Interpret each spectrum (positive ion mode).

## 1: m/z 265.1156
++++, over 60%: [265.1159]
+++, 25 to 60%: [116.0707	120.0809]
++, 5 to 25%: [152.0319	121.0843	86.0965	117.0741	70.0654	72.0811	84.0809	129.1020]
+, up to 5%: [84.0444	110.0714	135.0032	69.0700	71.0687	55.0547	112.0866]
Tentative composition C11H18N2NaO4+. It comes off at 2.2 min.
Peak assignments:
  69.0700 = C5H9+
  70.0654 = C4H8N+
  72.0811 = C4H10N+
  84.0444 = C4H6NO+
  84.0809 = C5H10N+
  86.0965 = C5H12N+
  116.0707 = C5H10NO2+
  120.0809 = C8H10N+
  129.1020 = C6H13N2O+
  152.0319 = C5H7NNaO3+
  265.1159 = C11H18N2NaO4+ precursor

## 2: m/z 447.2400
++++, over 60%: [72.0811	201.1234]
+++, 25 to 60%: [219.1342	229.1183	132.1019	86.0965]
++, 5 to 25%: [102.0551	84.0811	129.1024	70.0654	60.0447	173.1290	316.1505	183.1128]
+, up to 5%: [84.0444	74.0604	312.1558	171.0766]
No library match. Formula: undetermined. Fragments with one fitting formula: 173.1290 C8H17N2O2+, 132.1019 C6H14NO2+, 129.1024 C6H13N2O+, 102.0551 C4H8NO2+, 86.0965 C5H12N+, 84.0811 C5H10N+, 72.0811 C4H10N+, 70.0654 C4H8N+, 60.0447 C2H6NO+. Often a marker: 86.0965 (leucine or isoleucine immonium), 84.0811 (lysine or pipecolate immonium), 70.0654 (proline immonium); isomers are possible. It comes off at 1.8 min.

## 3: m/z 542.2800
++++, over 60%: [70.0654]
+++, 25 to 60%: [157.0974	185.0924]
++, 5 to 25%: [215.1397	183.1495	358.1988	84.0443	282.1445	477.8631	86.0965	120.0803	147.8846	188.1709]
Ion C22H41N5NaO9+, likely [M+Na]+ of C22H41N5O9; structure open. Class: Carboxylic acids and derivatives. A better scan would help confirm this. It comes off at 1.7 min.
Peak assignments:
  70.0654 = C4H8N+
  84.0443 = C4H6NO+
  86.0965 = C5H12N+
  120.0803 = C8H10N+
  157.0974 = C7H13N2O2+
  183.1495 = C10H19N2O+
  185.0924 = C8H13N2O3+
  282.1445 = C13H20N3O4+
  358.1988 = C19H29NNaO4+
Possible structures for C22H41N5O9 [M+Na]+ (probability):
  Seryl-Threonyl-Valyl-Leucyl-Threonine, CC(C)CC(NC(=O)C(NC(=O)C(NC(=O)C(N)CO)C(C)O)C(C)C)C(=O)NC(C(=O)O)C(C)O 0.11
  CCC(C)C(NC(=O)C(NC(=O)C(NC(=O)C(N)CO)C(C)O)C(C)C)C(=O)NC(C(=O)O)C(C)O (in silico) 0.03
  something else 0.86

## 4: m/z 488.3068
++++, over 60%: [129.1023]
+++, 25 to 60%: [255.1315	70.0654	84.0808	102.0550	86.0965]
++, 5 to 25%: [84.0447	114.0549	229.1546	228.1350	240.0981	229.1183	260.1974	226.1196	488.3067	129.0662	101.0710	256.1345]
Tentative composition C22H42N5O7+. It comes off at 1.5 min.
Peak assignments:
  70.0654 = C4H8N+
  84.0447 = C4H6NO+
  84.0808 = C5H10N+
  86.0965 = C5H12N+
  101.0710 = C4H9N2O+
  102.0550 = C4H8NO2+
  114.0549 = C5H8NO2+
  129.0662 = C5H9N2O2+
  129.1023 = C6H13N2O+
  226.1196 = C10H16N3O3+
  228.1350 = C10H18N3O3+
  229.1183 = C10H17N2O4+
  229.1546 = C11H21N2O3+
  240.0981 = C10H14N3O4+
  260.1974 = C12H26N3O3+
  488.3067 = C22H42N5O7+ precursor

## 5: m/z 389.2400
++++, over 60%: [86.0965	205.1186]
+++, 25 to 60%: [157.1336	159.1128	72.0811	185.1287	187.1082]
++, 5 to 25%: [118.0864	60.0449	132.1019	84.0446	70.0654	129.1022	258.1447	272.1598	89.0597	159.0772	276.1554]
Ion C17H33N4O6+, likely [M+H]+ of C17H32N4O6; structure open. Class: Polypeptides. It comes off at 1.5 min.
Peak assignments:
  60.0449 = C2H6NO+
  70.0654 = C4H8N+
  72.0811 = C4H10N+
  84.0446 = C4H6NO+
  86.0965 = C5H12N+
  89.0597 = C4H9O2+
  118.0864 = C5H12NO2+
  129.1022 = C6H13N2O+
  132.1019 = C6H14NO2+
  157.1336 = C8H17N2O+
  159.0772 = C6H11N2O3+
  159.1128 = C7H15N2O2+
  185.1287 = C9H17N2O2+
  187.1082 = C8H15N2O3+
  205.1186 = C8H17N2O4+
  258.1447 = C11H20N3O4+
  272.1598 = C12H22N3O4+
  276.1554 = C11H22N3O5+

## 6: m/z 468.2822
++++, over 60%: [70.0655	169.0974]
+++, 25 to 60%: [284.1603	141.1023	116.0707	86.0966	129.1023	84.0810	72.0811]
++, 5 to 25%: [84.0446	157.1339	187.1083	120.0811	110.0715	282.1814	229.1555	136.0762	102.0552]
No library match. Formula: undetermined. Fragments with one fitting formula: 169.0974 C8H13N2O2+, 157.1339 C8H17N2O+, 141.1023 C7H13N2O+, 136.0762 C8H10NO+, 129.1023 C6H13N2O+, 120.0811 C8H10N+, 116.0707 C5H10NO2+, 110.0715 C5H8N3+, 102.0552 C4H8NO2+, 86.0966 C5H12N+, 84.0810 C5H10N+, 84.0446 C4H6NO+, 72.0811 C4H10N+, 70.0655 C4H8N+. Often a marker: 86.0966 (leucine or isoleucine immonium), 84.0810 (lysine or pipecolate immonium), 84.0446 (glutamate or glutamine fragment); isomers are possible. It comes off at 2.5 min.

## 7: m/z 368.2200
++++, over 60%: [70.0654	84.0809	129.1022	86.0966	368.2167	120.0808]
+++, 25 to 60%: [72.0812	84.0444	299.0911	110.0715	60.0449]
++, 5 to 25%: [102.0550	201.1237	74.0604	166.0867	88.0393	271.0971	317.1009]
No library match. Formula: undetermined. Fragments with one fitting formula: 166.0867 C9H12NO2+, 129.1022 C6H13N2O+, 120.0808 C8H10N+, 110.0715 C5H8N3+, 102.0550 C4H8NO2+, 88.0393 C3H6NO2+, 86.0966 C5H12N+, 84.0809 C5H10N+, 84.0444 C4H6NO+, 74.0604 C3H8NO+, 72.0812 C4H10N+, 70.0654 C4H8N+, 60.0449 C2H6NO+. Often a marker: 120.0808 (phenylalanine immonium), 110.0715 (histidine immonium), 86.0966 (leucine or isoleucine immonium); isomers are possible. It comes off at 2.1 min.

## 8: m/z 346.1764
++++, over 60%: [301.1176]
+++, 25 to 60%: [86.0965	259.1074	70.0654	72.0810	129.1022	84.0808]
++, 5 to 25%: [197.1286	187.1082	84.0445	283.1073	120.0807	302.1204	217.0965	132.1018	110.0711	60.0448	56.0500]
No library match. Tentative formulas, best first: C18H24N3O4+, score 0.48. Fragments with one fitting formula: 132.1018 C6H14NO2+, 129.1022 C6H13N2O+, 120.0807 C8H10N+, 110.0711 C5H8N3+, 86.0965 C5H12N+, 84.0808 C5H10N+, 84.0445 C4H6NO+, 72.0810 C4H10N+, 70.0654 C4H8N+, 60.0448 C2H6NO+, 56.0500 C3H6N+. Often a marker: 86.0965 (leucine or isoleucine immonium), 84.0808 (lysine or pipecolate immonium), 70.0654 (proline immonium); isomers are possible. It comes off at 2.2 min.

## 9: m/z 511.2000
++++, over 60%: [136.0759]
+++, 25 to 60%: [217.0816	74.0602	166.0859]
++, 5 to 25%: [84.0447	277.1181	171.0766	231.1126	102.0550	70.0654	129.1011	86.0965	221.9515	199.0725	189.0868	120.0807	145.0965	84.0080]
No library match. Formula: undetermined. Fragments with one fitting formula: 171.0766 C7H11N2O3+, 136.0759 C8H10NO+, 120.0807 C8H10N+, 102.0550 C4H8NO2+, 86.0965 C5H12N+, 84.0447 C4H6NO+, 84.0080 C3H2NO2+, 74.0602 C3H8NO+, 70.0654 C4H8N+. Often a marker: 136.0759 (tyrosine immonium), 84.0447 (glutamate or glutamine fragment); isomers are possible. It comes off at 1.8 min.

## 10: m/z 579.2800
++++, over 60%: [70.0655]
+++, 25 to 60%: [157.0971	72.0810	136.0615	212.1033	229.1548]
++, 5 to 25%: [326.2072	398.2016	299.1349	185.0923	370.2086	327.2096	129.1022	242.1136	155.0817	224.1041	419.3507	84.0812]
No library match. Formula: undetermined. Fragments with one fitting formula: 157.0971 C7H13N2O2+, 155.0817 C7H11N2O2+, 136.0615 C5H6N5+, 129.1022 C6H13N2O+, 84.0812 C5H10N+, 72.0810 C4H10N+, 70.0655 C4H8N+. Often a marker: 136.0615 (protonated adenine), 70.0655 (proline immonium); isomers are possible. It comes off at 1.9 min.

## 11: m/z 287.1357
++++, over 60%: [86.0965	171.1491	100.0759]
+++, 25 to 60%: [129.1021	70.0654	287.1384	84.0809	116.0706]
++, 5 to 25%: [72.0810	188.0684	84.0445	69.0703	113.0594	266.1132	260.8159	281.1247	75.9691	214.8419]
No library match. Formula: undetermined. Fragments with one fitting formula: 129.1021 C6H13N2O+, 116.0706 C5H10NO2+, 113.0594 C6H9O2+, 100.0759 C5H10NO+, 86.0965 C5H12N+, 84.0809 C5H10N+, 84.0445 C4H6NO+, 72.0810 C4H10N+, 70.0654 C4H8N+, 69.0703 C5H9+. Often a marker: 86.0965 (leucine or isoleucine immonium), 84.0809 (lysine or pipecolate immonium), 70.0654 (proline immonium); isomers are possible. It comes off at 1.7 min.

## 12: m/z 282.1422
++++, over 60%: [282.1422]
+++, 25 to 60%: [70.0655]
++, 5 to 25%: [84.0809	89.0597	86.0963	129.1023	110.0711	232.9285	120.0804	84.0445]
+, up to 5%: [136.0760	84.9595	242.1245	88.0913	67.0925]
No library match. Tentative formulas, best first: C11H21N3NaO4+, score 0.13. Fragments with one fitting formula: 129.1023 C6H13N2O+, 110.0711 C5H8N3+, 89.0597 C4H9O2+, 86.0963 C5H12N+, 84.0809 C5H10N+, 84.0445 C4H6NO+, 70.0655 C4H8N+. Often a marker: 110.0711 (histidine immonium), 89.0597 (polyethylene glycol unit), 86.0963 (leucine or isoleucine immonium); isomers are possible. It comes off at 1.5 min.

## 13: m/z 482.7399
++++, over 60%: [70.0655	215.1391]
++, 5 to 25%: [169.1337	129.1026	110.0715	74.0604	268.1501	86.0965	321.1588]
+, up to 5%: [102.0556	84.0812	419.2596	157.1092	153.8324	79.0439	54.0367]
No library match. Formula: undetermined. Fragments with one fitting formula: 169.1337 C9H17N2O+, 129.1026 C6H13N2O+, 110.0715 C5H8N3+, 86.0965 C5H12N+, 74.0604 C3H8NO+, 70.0655 C4H8N+. Often a marker: 70.0655 (proline immonium); isomers are possible. It comes off at 1.7 min.

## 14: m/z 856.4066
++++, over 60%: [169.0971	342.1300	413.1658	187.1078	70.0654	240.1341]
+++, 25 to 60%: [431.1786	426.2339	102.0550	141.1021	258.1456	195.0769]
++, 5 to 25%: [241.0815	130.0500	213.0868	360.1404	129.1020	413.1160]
Tentative composition C36H58N9O15+. It comes off at 2.2 min.
Peak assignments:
  70.0654 = C4H8N+
  102.0550 = C4H8NO2+
  129.1020 = C6H13N2O+
  130.0500 = C5H8NO3+
  141.1021 = C7H13N2O+
  169.0971 = C8H13N2O2+
  187.1078 = C8H15N2O3+
  195.0769 = C9H11N2O3+
  213.0868 = C9H13N2O4+
  240.1341 = C11H18N3O3+
  241.0815 = C10H13N2O5+
Possible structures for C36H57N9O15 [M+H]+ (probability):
  CC(=O)NC(CO)C(=O)NC(CCC(=O)O)C(=O)NC(C(=O)NC(C)C(=O)N1CCCC1C(=O)NC(C)C(=O)NC(C)C(=O)N1CCCC1C(=O)NC(C)C(=O)O)C(C)O (in silico) 0.12
  something else 0.88

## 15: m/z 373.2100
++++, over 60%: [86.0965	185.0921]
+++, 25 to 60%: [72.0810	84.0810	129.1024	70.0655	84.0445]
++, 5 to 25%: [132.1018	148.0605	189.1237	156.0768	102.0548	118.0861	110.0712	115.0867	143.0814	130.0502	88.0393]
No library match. Formula: undetermined. Fragments with one fitting formula: 156.0768 C6H10N3O2+, 148.0605 C5H10NO4+, 143.0814 C6H11N2O2+, 132.1018 C6H14NO2+, 130.0502 C5H8NO3+, 129.1024 C6H13N2O+, 118.0861 C5H12NO2+, 115.0867 C5H11N2O+, 110.0712 C5H8N3+, 102.0548 C4H8NO2+, 88.0393 C3H6NO2+, 86.0965 C5H12N+, 84.0810 C5H10N+, 84.0445 C4H6NO+, 72.0810 C4H10N+, 70.0655 C4H8N+. Often a marker: 86.0965 (leucine or isoleucine immonium), 84.0810 (lysine or pipecolate immonium), 84.0445 (glutamate or glutamine fragment); isomers are possible. It comes off at 1.9 min.

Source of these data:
Species: Homo sapiens
Mass spectrometer: Q Exactive
Preparation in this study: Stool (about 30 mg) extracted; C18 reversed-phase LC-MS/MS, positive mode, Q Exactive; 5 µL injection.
Material: feces
Clinical group: inflammatory bowel disease
Method: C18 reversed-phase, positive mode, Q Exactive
Title: SEED - Hyperbaric
Tags: stool
